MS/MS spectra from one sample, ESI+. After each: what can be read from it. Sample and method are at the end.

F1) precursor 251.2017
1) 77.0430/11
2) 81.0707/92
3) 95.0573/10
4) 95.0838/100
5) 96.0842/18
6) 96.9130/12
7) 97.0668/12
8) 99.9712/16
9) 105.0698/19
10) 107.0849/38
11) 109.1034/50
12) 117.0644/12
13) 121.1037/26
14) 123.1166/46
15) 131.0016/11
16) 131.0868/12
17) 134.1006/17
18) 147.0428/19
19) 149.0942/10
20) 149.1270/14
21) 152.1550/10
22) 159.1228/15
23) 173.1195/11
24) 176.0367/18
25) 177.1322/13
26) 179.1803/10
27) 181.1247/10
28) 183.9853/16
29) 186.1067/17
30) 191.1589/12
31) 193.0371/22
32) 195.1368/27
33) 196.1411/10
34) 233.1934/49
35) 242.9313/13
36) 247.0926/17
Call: By mass alone: 123.1166 C9H15+, 105.0698 C8H9+, 81.0707 C6H9+. RT = 5.8 min

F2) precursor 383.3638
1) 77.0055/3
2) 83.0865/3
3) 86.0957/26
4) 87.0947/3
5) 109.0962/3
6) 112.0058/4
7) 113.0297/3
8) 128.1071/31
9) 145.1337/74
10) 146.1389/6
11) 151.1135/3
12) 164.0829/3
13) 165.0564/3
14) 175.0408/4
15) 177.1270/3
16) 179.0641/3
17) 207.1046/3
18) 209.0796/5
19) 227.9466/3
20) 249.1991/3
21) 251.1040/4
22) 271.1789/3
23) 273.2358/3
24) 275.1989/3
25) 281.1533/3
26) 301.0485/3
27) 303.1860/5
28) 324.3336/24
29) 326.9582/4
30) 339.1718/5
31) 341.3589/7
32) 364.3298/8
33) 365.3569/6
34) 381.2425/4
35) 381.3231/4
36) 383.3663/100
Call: Ion C23H47N2O2+, likely [M+H]+ of C23H46N2O2; structure open. RT = 6.4 min.
Assigned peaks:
  83.0865 C6H11+
  86.0957 C5H12N+
  128.1071 C7H14NO+
  145.1337 C7H17N2O+
  177.1270 C12H17O+
  383.3663 C23H47N2O2+ (precursor)
Structure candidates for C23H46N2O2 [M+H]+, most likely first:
  CCCCCCCCCCCCCCCC(=O)NCCCCCNC(C)=O (in silico) (0.11)
  not listed (0.89)

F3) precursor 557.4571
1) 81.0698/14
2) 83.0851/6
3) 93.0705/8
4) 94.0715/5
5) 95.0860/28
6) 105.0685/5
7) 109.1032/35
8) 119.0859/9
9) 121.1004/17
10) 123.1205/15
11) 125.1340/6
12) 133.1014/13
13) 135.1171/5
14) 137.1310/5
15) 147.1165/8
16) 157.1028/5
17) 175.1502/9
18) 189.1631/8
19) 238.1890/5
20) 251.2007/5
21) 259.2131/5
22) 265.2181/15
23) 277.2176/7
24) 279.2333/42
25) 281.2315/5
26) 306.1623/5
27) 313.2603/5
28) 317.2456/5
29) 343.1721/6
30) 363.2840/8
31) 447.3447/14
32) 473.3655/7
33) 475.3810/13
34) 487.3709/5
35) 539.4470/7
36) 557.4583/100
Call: Tentative composition C36H61O4+. RT = 6.5 min

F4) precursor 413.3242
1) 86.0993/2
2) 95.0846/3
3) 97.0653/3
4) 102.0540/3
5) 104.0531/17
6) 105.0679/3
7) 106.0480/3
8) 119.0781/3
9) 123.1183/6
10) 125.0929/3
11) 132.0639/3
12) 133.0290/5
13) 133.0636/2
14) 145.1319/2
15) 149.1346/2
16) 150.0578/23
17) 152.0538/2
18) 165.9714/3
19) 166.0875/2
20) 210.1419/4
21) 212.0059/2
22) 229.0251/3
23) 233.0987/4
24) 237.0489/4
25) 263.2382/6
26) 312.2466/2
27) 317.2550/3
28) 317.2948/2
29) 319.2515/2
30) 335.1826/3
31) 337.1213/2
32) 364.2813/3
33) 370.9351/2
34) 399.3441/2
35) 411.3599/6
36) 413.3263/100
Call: By mass alone: 166.0875 C9H12NO2+, 97.0653 C6H9O+. RT = 6.5 min

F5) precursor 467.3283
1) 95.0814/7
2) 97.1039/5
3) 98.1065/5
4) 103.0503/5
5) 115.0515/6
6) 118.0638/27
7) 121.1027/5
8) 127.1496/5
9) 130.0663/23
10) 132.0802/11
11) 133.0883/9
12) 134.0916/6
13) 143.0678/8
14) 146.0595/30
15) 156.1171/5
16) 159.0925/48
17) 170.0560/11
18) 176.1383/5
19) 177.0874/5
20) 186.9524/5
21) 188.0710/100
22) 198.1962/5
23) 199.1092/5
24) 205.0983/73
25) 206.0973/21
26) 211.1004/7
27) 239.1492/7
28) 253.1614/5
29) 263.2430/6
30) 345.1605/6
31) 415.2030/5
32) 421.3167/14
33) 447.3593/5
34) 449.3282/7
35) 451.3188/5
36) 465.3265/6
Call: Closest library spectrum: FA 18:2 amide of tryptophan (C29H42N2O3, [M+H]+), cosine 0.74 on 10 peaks; too weak to name it. By mass alone: 170.0560 C6H8N3O3+, 159.0925 C10H11N2+, 103.0503 C3H7N2O2+. Often a marker: 159.0925 (tryptophan immonium); isomers are possible. RT = 6.7 min

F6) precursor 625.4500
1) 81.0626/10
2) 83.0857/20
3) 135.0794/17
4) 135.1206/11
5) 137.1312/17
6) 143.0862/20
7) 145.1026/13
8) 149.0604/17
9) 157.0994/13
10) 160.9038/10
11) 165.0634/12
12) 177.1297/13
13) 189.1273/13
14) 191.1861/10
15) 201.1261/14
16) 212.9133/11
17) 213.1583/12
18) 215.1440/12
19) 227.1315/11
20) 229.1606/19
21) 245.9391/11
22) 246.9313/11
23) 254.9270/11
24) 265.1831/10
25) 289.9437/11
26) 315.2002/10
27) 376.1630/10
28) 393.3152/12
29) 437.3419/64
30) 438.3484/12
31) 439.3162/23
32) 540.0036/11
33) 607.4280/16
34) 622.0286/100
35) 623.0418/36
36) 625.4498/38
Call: By mass alone: 143.0862 C11H11+, 83.0857 C6H11+. RT = 6.7 min

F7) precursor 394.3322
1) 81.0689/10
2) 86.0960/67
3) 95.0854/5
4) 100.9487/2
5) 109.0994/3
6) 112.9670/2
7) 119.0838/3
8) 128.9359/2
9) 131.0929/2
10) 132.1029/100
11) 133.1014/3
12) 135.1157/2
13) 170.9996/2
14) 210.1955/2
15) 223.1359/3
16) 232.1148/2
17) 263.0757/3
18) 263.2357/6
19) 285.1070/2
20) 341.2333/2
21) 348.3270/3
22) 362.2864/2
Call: Tentatively the lipid FA 18:2 amide of leucine (C24H43NO3, [M+H]+). A better scan would help confirm this. RT = 6.9 min.
Assigned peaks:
  86.0960 C5H12N+
  95.0854 C7H11+
  132.1029 C6H14NO2+

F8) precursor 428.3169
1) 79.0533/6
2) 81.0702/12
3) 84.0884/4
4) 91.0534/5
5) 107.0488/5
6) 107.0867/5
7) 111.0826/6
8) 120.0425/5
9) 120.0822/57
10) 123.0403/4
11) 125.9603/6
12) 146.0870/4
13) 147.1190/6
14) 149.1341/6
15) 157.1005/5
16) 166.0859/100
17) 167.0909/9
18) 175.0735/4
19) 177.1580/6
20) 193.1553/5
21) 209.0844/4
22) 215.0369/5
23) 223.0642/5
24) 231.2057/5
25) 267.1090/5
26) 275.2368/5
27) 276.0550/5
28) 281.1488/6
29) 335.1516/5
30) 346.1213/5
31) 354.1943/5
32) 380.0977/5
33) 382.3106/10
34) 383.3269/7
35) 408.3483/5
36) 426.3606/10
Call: Likely the lipid FA 18:2 amide of phenylalanine (C27H41NO3, [M+H]+). RT = 6.9 min.
Assigned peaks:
  81.0702 C6H9+
  107.0488 C7H7O+
  107.0867 C8H11+
  166.0859 C9H12NO2+
  275.2368 C19H31O+
  382.3106 C26H40NO+ (loss of CH2O2)

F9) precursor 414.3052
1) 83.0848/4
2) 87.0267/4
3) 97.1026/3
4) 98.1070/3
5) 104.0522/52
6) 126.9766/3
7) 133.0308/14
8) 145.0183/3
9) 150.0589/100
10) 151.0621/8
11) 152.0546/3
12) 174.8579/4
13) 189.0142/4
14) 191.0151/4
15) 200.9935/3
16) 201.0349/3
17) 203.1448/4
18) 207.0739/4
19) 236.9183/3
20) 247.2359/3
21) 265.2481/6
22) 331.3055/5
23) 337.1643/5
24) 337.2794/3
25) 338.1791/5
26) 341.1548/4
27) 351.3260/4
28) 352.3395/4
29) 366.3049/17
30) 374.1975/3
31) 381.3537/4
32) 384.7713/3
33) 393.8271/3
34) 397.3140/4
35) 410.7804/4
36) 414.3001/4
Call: Tentatively the lipid FA 18:1 amide of methionine (C23H43NO3S, [M+H]+). A better scan would help confirm this. RT = 7.0 min.
Assigned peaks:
  104.0522 C4H10NS+
  150.0589 C5H12NO2S+
  351.3260 C23H43O2+ (loss of HNOS)
  414.3001 C23H44NO3S+ (precursor)

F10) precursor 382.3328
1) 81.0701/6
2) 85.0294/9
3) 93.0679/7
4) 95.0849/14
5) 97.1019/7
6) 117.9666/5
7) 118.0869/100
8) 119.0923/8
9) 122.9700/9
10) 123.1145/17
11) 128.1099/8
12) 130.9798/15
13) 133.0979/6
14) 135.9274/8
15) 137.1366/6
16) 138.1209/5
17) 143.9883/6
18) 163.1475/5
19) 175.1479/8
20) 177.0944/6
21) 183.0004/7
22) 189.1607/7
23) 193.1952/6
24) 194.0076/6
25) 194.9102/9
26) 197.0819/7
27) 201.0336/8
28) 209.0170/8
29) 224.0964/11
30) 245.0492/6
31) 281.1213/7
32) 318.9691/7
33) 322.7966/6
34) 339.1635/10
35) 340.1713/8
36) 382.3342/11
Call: Tentatively the lipid FA 18:1 amide of valine (C23H43NO3, [M+H]+). RT = 7.1 min.
Assigned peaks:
  81.0701 C6H9+
  85.0294 C4H5O2+
  95.0849 C7H11+
  97.1019 C7H13+
  118.0869 C5H12NO2+
  175.1479 C13H19+
  193.1952 C14H25+

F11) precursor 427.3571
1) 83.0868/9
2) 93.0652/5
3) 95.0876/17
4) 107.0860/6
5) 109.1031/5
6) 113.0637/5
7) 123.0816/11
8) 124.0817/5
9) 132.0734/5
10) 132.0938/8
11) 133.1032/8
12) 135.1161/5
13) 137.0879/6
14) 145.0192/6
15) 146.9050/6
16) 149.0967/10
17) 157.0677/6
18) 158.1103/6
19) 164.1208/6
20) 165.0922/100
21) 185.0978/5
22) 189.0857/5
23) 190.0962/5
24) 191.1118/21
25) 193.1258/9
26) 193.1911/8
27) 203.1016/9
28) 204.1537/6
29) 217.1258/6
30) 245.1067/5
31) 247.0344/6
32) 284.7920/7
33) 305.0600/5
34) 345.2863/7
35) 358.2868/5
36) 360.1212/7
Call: Tentative formulas, best first: C29H47O2+ 0.12. By mass alone: 165.0922 C10H13O2+, 149.0967 C10H13O+, 107.0860 C8H11+. RT = 7.1 min

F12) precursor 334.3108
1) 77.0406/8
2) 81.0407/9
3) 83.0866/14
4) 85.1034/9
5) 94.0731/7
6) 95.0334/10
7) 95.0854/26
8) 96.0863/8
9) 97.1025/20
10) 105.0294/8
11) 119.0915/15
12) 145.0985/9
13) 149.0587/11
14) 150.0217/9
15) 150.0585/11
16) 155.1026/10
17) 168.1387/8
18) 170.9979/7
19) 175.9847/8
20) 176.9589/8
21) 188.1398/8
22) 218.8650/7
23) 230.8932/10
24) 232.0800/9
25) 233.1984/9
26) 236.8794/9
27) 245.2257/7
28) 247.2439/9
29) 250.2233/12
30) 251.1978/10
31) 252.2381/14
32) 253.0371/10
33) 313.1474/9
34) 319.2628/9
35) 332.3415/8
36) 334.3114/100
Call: Tentative composition C22H40NO+. RT = 7.1 min

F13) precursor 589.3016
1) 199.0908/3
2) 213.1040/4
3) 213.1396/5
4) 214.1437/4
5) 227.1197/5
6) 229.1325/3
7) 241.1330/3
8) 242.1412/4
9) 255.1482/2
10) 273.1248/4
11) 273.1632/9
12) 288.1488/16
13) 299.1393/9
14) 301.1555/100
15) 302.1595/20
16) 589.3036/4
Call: Tentative composition C33H41N4O6+. RT = 7.9 min.
Assigned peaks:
  213.1396 C14H17N2+
  214.1437 C11H20NO3+
  288.1488 C16H20N2O3+•
  299.1393 C17H19N2O3+
  301.1555 C17H21N2O3+
  589.3036 C33H41N4O6+ (precursor)

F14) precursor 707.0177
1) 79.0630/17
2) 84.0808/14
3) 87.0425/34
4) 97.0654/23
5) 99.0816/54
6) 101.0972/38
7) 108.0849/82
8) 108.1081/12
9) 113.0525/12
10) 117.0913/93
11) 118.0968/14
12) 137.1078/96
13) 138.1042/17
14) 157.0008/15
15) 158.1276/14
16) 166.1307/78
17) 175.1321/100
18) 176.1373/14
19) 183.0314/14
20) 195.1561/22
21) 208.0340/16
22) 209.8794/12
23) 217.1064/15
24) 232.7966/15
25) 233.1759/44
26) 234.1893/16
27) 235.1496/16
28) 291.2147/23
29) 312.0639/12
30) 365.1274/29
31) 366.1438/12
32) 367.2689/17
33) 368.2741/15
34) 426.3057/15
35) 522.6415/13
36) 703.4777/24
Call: By mass alone: 137.1078 C8H13N2+, 117.0913 C6H13O2+, 97.0654 C6H9O+, 84.0808 C5H10N+. RT = 8.1 min

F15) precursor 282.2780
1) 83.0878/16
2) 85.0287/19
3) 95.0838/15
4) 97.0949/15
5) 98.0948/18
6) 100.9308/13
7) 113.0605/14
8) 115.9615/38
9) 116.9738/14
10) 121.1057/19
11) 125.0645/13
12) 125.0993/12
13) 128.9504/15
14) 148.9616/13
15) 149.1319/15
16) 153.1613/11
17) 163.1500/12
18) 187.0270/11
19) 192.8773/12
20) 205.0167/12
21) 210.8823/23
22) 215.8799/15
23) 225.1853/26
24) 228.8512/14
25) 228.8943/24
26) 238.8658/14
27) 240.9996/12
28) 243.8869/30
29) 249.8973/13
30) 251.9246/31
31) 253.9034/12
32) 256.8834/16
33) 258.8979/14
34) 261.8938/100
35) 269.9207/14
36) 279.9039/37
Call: Unknown. RT = 8.5 min

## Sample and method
Source: Homo sapiens
Acquired on: maXis
Run details: material: stool; treatment: antibiotic use: Never; cesarean delivery: No; clinical group: rotavirus vaccine responder; extract: 90% ethanol
Title: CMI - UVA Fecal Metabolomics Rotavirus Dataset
